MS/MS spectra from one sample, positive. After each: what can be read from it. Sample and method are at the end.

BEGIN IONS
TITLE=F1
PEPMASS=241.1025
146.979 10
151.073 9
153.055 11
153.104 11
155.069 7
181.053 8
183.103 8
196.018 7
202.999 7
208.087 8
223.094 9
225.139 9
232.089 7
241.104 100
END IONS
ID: Precursor loses H2O to 223.094. Fragments with one fitting formula: 153.104 C8H13N2O+. Formula: undetermined. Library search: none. tR 1.2 min.

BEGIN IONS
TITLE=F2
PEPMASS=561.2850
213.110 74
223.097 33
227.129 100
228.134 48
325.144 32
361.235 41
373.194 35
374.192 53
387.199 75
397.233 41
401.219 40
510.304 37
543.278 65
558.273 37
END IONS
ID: Precursor loses H2O to 543.278. Formula candidates: C29H46NaO7S+ (91% of fragment height). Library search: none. tR 4.7 min.

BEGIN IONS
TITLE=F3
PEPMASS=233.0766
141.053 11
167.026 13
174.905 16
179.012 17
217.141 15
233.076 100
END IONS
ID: Tentative composition C11H14NaO4+. tR 7.5 min.

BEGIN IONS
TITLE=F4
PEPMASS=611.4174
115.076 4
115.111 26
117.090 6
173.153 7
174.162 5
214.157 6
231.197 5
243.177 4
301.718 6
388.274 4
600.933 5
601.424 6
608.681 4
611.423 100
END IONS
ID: Fragments with one fitting formula: 174.162 C8H20N3O+. Formula: undetermined. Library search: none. tR 8.7 min.

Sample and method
Acquired on: maXis
Method: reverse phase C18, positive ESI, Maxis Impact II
Run type: blank
Data set: Lululemon clothes study
